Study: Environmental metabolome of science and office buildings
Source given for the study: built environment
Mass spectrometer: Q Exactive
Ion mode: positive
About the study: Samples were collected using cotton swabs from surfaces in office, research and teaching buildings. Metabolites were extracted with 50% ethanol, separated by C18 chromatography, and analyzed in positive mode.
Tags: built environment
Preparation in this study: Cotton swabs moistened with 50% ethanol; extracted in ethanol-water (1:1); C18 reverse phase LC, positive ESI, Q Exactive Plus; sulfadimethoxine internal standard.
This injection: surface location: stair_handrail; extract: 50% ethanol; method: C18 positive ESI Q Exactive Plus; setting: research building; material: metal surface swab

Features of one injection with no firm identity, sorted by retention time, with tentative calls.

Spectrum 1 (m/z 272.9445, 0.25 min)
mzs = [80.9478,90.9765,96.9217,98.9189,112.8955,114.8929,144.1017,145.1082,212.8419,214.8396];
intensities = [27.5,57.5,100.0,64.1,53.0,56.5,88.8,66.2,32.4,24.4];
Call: Not annotated.

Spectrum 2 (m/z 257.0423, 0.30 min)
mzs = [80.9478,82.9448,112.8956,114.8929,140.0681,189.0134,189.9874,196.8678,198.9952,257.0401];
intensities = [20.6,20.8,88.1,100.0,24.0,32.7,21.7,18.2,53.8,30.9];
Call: Unassigned.

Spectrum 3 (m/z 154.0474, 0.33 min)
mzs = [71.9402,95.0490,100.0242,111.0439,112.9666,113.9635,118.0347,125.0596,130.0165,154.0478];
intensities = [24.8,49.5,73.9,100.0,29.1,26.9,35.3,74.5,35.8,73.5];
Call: No annotation.

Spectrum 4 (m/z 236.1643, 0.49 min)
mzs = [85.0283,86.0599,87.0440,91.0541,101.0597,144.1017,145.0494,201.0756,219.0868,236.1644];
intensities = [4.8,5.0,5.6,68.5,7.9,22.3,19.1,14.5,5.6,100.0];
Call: C14H22NO2+; most likely C14H21NO2 as [M+H]+. No structure assigned.
Assigned peaks: 85.0283 = C4H5O2+; 86.0599 = C4H8NO+; 87.0440 = C4H7O2+; 91.0541 = C7H7+; 101.0597 = C5H9O2+; 144.1017 = C7H14NO2+; 236.1644 = C14H22NO2+ (precursor)

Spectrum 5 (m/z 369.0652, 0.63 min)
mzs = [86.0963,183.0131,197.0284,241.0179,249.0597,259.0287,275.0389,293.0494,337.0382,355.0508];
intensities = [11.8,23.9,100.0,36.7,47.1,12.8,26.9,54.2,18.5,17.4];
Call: Mass differences fit CH4O to 337.0382. By mass alone: 86.0963 C5H12N+.

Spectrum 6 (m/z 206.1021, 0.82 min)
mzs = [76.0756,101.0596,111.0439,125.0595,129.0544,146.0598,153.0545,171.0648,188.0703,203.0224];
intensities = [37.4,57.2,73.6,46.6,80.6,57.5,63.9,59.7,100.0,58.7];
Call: Best ion formula, uncertain: C8H16NO5+.
Assigned peaks: 76.0756 = C3H10NO+; 101.0596 = C5H9O2+; 111.0439 = C6H7O2+; 125.0595 = C7H9O2+; 129.0544 = C6H9O3+; 153.0545 = C8H9O3+; 171.0648 = C8H11O4+

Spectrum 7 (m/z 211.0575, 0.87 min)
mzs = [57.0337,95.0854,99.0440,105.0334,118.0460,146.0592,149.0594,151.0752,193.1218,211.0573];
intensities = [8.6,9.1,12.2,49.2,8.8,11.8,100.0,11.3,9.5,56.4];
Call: Best ion formula, uncertain: C8H12NaO5+. Another ion of the same compound would help confirm this.

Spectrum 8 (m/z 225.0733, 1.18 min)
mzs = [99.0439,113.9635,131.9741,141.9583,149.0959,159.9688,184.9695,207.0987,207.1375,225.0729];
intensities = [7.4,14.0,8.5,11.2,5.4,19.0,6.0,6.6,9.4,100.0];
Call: The ion is C9H14NaO5+. Another ion of the same compound would help confirm this.

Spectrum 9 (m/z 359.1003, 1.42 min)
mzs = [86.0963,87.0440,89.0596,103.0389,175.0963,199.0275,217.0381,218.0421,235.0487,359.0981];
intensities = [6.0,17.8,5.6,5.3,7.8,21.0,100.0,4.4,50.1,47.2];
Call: By mass alone: 103.0389 C4H7O3+, 89.0596 C4H9O2+, 87.0440 C4H7O2+, 86.0963 C5H12N+.

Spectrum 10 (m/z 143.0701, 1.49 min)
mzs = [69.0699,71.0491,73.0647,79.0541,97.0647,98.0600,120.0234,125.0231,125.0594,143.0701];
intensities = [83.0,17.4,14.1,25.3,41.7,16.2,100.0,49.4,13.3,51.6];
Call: The ion is C7H11O3+.
Assigned peaks: 69.0699 = C5H9+; 71.0491 = C4H7O+; 73.0647 = C4H9O+; 79.0541 = C6H7+; 97.0647 = C6H9O+; 125.0594 = C7H9O2+; 143.0701 = C7H11O3+ (precursor)
Ranked candidates: pimelic acid, O=C(O)CCCCCC(=O)O as [M+H-H2O]+: 19%; 3-methyloxepane-2,7-dione, CC1CCCC(=O)OC1=O as [M+H]+: 7%; oxocane-2,7-dione, O=C1CCCCC(=O)OC1 as [M+H]+: 4%; other: 70%

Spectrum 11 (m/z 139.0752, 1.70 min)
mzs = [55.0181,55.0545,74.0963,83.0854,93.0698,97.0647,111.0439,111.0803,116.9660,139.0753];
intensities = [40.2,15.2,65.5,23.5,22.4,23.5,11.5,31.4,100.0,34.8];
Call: The ion is C8H11O2+.
Assigned peaks: 55.0181 = C3H3O+; 55.0545 = C4H7+; 83.0854 = C6H11+; 93.0698 = C7H9+; 97.0647 = C6H9O+; 111.0439 = C6H7O2+; 111.0803 = C7H11O+; 139.0753 = C8H11O2+ (precursor)

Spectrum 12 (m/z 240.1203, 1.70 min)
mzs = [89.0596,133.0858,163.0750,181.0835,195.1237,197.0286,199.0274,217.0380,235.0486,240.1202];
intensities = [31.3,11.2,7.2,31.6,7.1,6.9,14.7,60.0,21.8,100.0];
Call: The ion is C10H19NNaO4+. Another ion of the same compound would help confirm this.

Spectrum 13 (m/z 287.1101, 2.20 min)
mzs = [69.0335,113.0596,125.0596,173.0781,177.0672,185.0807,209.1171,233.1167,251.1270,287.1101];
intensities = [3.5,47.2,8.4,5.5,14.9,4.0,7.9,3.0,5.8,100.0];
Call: By mass alone: 125.0596 C7H9O2+, 113.0596 C6H9O2+, 69.0335 C4H5O+.

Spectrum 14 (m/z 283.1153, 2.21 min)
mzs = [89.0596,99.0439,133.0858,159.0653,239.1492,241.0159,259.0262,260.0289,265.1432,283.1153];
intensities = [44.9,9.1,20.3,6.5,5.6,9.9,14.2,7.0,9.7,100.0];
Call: Best ion formula, uncertain: C12H20NaO6+. This spectrum alone may not be enough to confirm it.
Assigned peaks: 89.0596 = C4H9O2+; 99.0439 = C5H7O2+; 133.0858 = C6H13O3+; 159.0653 = C7H11O4+; 283.1153 = C12H20NaO6+ (precursor)

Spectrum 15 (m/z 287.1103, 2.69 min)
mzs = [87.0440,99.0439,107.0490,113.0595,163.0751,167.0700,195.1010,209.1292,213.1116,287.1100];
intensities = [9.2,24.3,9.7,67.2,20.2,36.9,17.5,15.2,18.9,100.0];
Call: By mass alone: 113.0595 C6H9O2+, 107.0490 C7H7O+, 99.0439 C5H7O2+, 87.0440 C4H7O2+.
